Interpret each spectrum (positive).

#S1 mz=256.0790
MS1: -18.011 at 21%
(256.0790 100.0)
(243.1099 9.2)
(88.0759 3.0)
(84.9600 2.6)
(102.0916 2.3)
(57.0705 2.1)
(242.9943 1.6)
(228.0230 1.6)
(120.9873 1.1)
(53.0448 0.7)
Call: By mass alone: 102.0916 C5H12NO+, 88.0759 C4H10NO+, 57.0705 C4H9+. Formula: undetermined. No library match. tR 8.7 min. CE 40.

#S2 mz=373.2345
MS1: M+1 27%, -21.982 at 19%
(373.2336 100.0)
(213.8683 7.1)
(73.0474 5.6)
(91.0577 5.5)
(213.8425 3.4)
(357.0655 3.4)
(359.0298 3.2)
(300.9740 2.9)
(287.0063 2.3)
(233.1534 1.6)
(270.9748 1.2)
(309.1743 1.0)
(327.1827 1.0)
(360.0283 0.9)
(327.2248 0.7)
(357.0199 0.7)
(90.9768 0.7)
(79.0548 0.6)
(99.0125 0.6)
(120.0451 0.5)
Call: Probably not a sample metabolite as such: calcium adduct ion, CaC15H38N2O4Na+. A better scan would help confirm this. Estimated probability 0.80. tR 8.7 min. CE 40.

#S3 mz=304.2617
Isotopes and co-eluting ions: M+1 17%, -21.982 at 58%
(304.2631 100.0) (C20H34NO+ precursor)
(98.0604 8.9) (C5H8NO+)
(67.0549 8.4) (C5H7+)
(81.0705 7.0) (C6H9+)
(95.0859 4.7) (C7H11+)
(69.0706 3.9) (C5H9+)
(79.0548 3.7) (C6H7+)
(55.0550 3.3) (C4H7+)
(93.0702 3.1) (C7H9+)
(300.9809 2.5)
(90.9771 2.1)
(91.0547 2.0) (C7H7+)
(109.1013 1.7) (C8H13+)
(85.0524 1.4)
(107.0858 1.3) (C8H11+)
(300.9391 1.3)
(121.1012 1.3) (C9H13+)
(119.0857 1.1) (C9H11+)
(112.0759 1.0) (C6H10NO+)
(83.0860 1.0) (C6H11+)
(149.1325 1.0) (C11H17+)
(105.0697 0.9) (C8H9+)
(208.1695 0.8) (C13H22NO+ loss of C7H12)
(135.1168 0.7) (C10H15+)
(110.0962 0.7) (C7H12N+)
(248.2041 0.7)
(133.1013 0.6) (C10H13+)
(70.0656 0.6) (C4H8N+)
Call: Ion formula probably C20H34NO+. Estimated probability 0.59. tR 8.7 min. CE 40.
Structure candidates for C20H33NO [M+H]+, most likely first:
0.12 CCC=CCC=CCC=CCCCCCCCC1=NCCO1 (in silico)
0.88 other

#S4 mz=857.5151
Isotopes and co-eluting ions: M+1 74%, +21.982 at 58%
(283.0190 100.0) (C6H13NaO9P+)
(300.9779 13.5)
(857.5082 12.3) (C43H79NaO13P+ precursor)
(575.5038 10.4)
(67.0549 8.4) (C5H7+)
(81.0705 7.5) (C6H9+)
(95.0859 7.3) (C7H11+)
(203.0530 7.2) (C6H12NaO6+)
(710.2518 4.9)
(597.4886 4.0)
(69.0705 3.9)
(71.0863 3.5)
(283.0551 3.3)
(85.1018 3.1)
(425.7969 3.0)
(109.1015 2.8)
(120.9664 2.6)
(79.0548 2.6)
(265.0092 2.5)
(331.0156 2.3)
(282.9925 2.2)
(69.0293 2.2)
Call: C43H79NaO13P+; most likely C43H79O13P as [M+Na]+. No structure assigned. Estimated probability 0.89. tR 8.7 min. CE 40.

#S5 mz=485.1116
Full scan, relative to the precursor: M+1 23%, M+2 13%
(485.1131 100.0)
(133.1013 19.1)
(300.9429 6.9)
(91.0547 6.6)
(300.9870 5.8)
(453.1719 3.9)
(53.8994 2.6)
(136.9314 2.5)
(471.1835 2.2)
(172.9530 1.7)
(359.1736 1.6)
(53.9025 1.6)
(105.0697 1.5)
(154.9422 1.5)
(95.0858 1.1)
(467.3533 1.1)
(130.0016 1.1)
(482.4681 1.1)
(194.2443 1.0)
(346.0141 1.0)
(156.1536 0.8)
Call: By mass alone: 133.1013 C10H13+, 105.0697 C8H9+, 95.0858 C7H11+, 91.0547 C7H7+. Commonly read as 91.0547 (benzyl or tropylium), though other structures fit. Formula: undetermined. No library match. tR 8.7 min. CE 40.

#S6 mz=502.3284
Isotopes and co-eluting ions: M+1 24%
(502.3313 100.0) (C26H49NO6P+ precursor)
(86.0969 62.1) (C5H12N+)
(163.0154 23.1) (C5H8O4P+)
(125.0000 20.0) (C2H6O4P+)
(71.0736 12.7)
(459.2380 11.5)
(67.0549 11.2) (C5H7+)
(81.0704 10.5) (C6H9+)
(184.0735 7.8) (C5H15NO4P+)
(95.0859 7.6) (C7H11+)
(164.0084 7.2)
(120.9662 7.1)
(104.1076 5.7) (C5H14NO+)
(55.0550 5.2) (C4H7+)
(69.0705 4.9) (C5H9+)
(98.9844 4.5) (H4O4P+)
(339.2798 3.5)
(93.0705 3.3) (C7H9+)
(109.1012 3.2) (C8H13+)
(361.2700 3.1)
(443.2546 3.0)
(181.0270 3.0) (C5H10O5P+)
(300.9825 2.8)
(137.0000 2.7) (C3H6O4P+)
(79.0548 2.5) (C6H7+)
(458.2366 2.3)
(83.0861 2.2)
(56.0503 2.2)
Call: C26H49NO6P+; most likely C26H48NO6P as [M+H]+. No structure assigned. Estimated probability 0.70. tR 8.8 min. CE 40.

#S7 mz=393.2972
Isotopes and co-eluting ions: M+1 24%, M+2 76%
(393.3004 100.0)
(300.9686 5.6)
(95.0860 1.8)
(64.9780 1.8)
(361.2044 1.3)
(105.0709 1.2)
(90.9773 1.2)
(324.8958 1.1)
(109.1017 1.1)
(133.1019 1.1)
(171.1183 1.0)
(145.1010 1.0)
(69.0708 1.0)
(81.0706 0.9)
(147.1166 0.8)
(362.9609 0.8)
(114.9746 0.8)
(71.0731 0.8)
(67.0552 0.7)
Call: Ion formula probably C22H42NaO4+. This spectrum alone may not be enough to confirm it. tR 8.8 min. CE 40.

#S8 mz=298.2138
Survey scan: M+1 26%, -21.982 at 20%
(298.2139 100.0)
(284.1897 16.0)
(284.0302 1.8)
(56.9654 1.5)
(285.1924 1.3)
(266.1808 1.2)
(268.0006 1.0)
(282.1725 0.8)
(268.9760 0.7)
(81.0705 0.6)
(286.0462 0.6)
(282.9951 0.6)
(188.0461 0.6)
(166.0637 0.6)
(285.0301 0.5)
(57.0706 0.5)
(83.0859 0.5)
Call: Ion formula C18H29NNaO+; adduct and structure open. This ion alone may not settle the call. tR 8.7 min. CE 40.

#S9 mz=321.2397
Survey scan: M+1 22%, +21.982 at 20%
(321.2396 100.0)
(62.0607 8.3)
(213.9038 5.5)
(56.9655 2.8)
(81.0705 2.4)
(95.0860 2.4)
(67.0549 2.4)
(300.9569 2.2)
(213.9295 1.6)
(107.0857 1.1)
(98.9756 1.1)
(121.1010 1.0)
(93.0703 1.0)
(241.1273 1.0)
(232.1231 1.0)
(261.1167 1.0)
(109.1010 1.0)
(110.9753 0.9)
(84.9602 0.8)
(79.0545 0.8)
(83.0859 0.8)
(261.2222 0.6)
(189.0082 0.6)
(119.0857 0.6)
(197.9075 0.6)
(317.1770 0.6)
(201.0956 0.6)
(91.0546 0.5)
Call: Ion formula probably C18H34NaO3+. May be an in-source fragment. tR 8.7 min. CE 40.

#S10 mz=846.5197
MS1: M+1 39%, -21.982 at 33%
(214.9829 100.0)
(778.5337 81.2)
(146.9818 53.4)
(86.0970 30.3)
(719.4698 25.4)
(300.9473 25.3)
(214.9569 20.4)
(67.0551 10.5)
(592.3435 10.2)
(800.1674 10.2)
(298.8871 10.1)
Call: By mass alone: 86.0970 C5H12N+, 67.0551 C5H7+. Commonly read as 86.0970 (leucine or isoleucine immonium), though other structures fit. Formula: undetermined. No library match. tR 8.7 min. CE 40.

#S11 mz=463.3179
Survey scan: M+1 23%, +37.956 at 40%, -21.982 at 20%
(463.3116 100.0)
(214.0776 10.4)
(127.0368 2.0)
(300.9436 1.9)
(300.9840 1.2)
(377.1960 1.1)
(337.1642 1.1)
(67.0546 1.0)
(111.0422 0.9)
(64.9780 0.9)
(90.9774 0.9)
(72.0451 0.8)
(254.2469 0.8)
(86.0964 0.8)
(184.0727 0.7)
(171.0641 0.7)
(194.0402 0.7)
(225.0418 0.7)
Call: By mass alone: 86.0964 C5H12N+, 72.0451 C3H6NO+, 67.0546 C5H7+. Formula: undetermined. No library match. tR 8.7 min. CE 40.

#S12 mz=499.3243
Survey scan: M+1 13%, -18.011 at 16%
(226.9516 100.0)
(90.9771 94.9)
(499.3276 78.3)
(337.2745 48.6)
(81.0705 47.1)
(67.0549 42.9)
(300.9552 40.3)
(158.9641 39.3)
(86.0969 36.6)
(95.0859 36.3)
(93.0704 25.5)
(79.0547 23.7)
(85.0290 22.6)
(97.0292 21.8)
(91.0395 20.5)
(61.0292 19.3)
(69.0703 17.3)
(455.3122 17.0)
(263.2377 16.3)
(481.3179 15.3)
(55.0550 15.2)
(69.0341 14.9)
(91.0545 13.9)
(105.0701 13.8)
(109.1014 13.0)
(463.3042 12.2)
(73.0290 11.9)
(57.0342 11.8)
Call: Precursor loses 2 H2O to 463.3042. By mass alone: 109.1014 C8H13+, 105.0701 C8H9+, 97.0292 C5H5O2+, 95.0859 C7H11+, 93.0704 C7H9+, 91.0545 C7H7+, 91.0395 C3H7O3+, 86.0969 C5H12N+, 85.0290 C4H5O2+, 81.0705 C6H9+, 79.0547 C6H7+, 73.0290 C3H5O2+, 69.0703 C5H9+, 69.0341 C4H5O+, 67.0549 C5H7+, 61.0292 C2H5O2+, 57.0342 C3H5O+, 55.0550 C4H7+. Commonly read as 86.0969 (leucine or isoleucine immonium), though other structures fit. Formula: undetermined. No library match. tR 8.7 min. CE 40.

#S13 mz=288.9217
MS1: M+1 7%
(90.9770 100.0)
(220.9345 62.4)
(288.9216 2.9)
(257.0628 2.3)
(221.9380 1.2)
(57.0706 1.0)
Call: Likely inorganic or metal-containing ion. Estimated probability 0.80. tR 8.8 min. CE 40.

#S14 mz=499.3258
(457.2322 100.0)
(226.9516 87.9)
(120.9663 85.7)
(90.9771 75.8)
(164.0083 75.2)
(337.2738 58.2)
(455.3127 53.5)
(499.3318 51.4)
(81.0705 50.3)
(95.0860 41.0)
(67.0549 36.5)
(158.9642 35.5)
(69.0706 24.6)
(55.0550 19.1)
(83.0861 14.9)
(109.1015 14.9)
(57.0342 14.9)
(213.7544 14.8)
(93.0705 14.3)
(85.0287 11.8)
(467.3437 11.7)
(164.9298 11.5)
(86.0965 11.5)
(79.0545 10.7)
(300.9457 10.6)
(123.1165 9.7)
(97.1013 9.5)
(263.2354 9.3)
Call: Precursor loses C6H10O5 to 337.2738. By mass alone: 123.1165 C9H15+, 109.1015 C8H13+, 97.1013 C7H13+, 95.0860 C7H11+, 93.0705 C7H9+, 86.0965 C5H12N+, 85.0287 C4H5O2+, 83.0861 C6H11+, 81.0705 C6H9+, 79.0545 C6H7+, 69.0706 C5H9+, 67.0549 C5H7+, 57.0342 C3H5O+, 55.0550 C4H7+. Formula: undetermined. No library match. The spectrum may be mixed. tR 8.7 min. CE 40.

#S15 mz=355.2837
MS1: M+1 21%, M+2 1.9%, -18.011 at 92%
(263.2366 100.0) (C18H31O+ loss of C3H8O3)
(81.0703 85.4) (C6H9+)
(95.0858 81.6) (C7H11+)
(245.2261 79.8) (C18H29+)
(67.0548 64.6) (C5H7+)
(337.2728 54.8)
(73.0473 53.8)
(109.1014 47.7) (C8H13+)
(285.0092 37.2)
(355.2849 35.5) (C21H39O4+ precursor)
(91.0583 34.6)
(69.0705 31.2) (C5H9+)
(83.0859 30.9) (C6H11+)
(121.1013 29.9) (C9H13+)
(93.0701 28.1) (C7H9+)
(123.1168 27.9) (C9H15+)
(55.0549 23.0) (C4H7+)
(107.0858 21.6) (C8H11+)
(97.1014 21.5) (C7H13+)
(268.9780 18.2)
(133.1010 18.2) (C10H13+)
(161.1324 18.2) (C12H17+)
(79.0548 17.3) (C6H7+)
(135.1169 17.3) (C10H15+)
(149.1324 16.7) (C11H17+)
(119.0852 16.0) (C9H11+)
(163.1484 15.5) (C12H19+)
(57.0705 14.8) (C4H9+)
Call: C21H39O4+; most likely C21H38O4 as [M+H]+. No structure assigned. Estimated probability 0.96. tR 8.7 min. CE 40.

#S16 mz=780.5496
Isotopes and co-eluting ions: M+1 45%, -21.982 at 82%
(146.9816 100.0) (C2H5NaO4P+)
(86.0969 62.2) (C5H12N+)
(780.5501 61.4) (C42H80NNaO8P+ precursor)
(721.4760 50.9)
(597.4838 50.5)
(81.0704 21.3) (C6H9+)
(67.0549 20.8) (C5H7+)
(95.0859 18.8) (C7H11+)
(57.0706 13.7) (C4H9+)
(184.0733 11.2)
(71.0735 10.8)
(216.0813 8.7) (C16H10N+)
(71.0861 8.5) (C5H11+)
(575.5019 7.2) (C35H68NaO4+)
(109.1016 6.8) (C8H13+)
(216.1071 6.0)
(55.0548 5.1) (C4H7+)
(79.0545 4.9) (C6H7+)
(83.0857 4.8) (C6H11+)
(69.0703 4.6) (C5H9+)
(93.0700 4.5) (C7H9+)
(85.1012 4.2) (C6H13+)
(91.0544 4.2) (C7H7+)
(722.4862 4.0)
(107.0856 3.5)
(598.4883 3.5)
(124.9995 3.4)
(300.9792 2.9)
Call: C42H80NNaO8P+; most likely C42H80NO8P as [M+Na]+. No structure assigned. Class: Glycerophospholipids. Estimated probability 0.90. tR 8.7 min. CE 40.

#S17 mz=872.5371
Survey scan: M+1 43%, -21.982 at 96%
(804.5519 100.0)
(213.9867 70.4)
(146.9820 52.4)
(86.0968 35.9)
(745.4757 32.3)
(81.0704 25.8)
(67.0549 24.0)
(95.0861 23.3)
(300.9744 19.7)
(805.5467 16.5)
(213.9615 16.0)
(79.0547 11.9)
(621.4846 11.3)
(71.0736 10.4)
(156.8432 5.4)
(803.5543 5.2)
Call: By mass alone: 95.0861 C7H11+, 86.0968 C5H12N+, 81.0704 C6H9+, 79.0547 C6H7+, 67.0549 C5H7+. Commonly read as 86.0968 (leucine or isoleucine immonium), though other structures fit. Formula: undetermined. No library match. tR 8.7 min. CE 40.

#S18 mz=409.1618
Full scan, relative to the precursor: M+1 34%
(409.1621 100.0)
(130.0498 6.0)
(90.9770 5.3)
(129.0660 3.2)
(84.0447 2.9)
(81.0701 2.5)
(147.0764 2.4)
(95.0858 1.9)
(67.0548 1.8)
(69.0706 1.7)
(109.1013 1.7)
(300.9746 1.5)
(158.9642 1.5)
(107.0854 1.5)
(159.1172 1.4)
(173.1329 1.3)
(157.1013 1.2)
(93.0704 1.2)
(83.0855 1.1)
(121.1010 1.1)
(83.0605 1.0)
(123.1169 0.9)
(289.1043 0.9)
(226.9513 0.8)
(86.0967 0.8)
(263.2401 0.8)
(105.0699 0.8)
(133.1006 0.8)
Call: By mass alone: 173.1329 C13H17+, 159.1172 C12H15+, 157.1013 C12H13+, 147.0764 C5H11N2O3+, 130.0498 C5H8NO3+, 129.0660 C5H9N2O2+, 123.1169 C9H15+, 121.1010 C9H13+, 109.1013 C8H13+, 107.0854 C8H11+, 105.0699 C8H9+, 95.0858 C7H11+, 93.0704 C7H9+, 86.0967 C5H12N+, 84.0447 C4H6NO+, 83.0855 C6H11+, 83.0605 C4H7N2+, 81.0701 C6H9+, 69.0706 C5H9+, 67.0548 C5H7+. Commonly read as 84.0447 (glutamate or glutamine fragment), though other structures fit. Formula: undetermined. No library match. tR 8.7 min. CE 40.

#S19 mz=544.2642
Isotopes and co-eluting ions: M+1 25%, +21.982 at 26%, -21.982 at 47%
(207.9980 100.0) (C3H8NNaO6P+)
(120.9661 27.1)
(337.2731 18.5)
(544.2602 15.6) (C24H44NNaO9P+ precursor)
(81.0703 12.7) (C6H9+)
(214.0937 11.8)
(67.0548 9.8) (C5H7+)
(457.2309 9.6)
(95.0857 8.7) (C7H11+)
(110.0215 7.4) (C3H5NNaO2+)
(69.0704 6.6) (C5H9+)
(55.0550 6.4) (C4H7+)
(214.0678 3.7)
(57.0342 3.6)
(93.0700 3.3)
(104.1070 3.2)
(195.0032 2.8)
(83.0857 2.7)
(109.1015 2.5)
(79.0547 2.2)
(300.9422 2.1)
(91.0545 2.1)
(90.9770 2.1)
(105.0695 1.9)
(121.1011 1.8)
(300.9815 1.7)
(107.0855 1.6)
(97.1011 1.6)
Call: Likely the lipid LPS 18:2 (C24H44NO9P, [M+Na]+). Estimated probability 0.75. tR 8.8 min. CE 40.

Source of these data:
Sample origin: Triticum aestivum
Instrument: Thermo Q Exactive HF-X Orbitrap
Method: positive polarity, C18
Strain: Zhoumai 22
Extract: 80% methanol
Material: grain
Sample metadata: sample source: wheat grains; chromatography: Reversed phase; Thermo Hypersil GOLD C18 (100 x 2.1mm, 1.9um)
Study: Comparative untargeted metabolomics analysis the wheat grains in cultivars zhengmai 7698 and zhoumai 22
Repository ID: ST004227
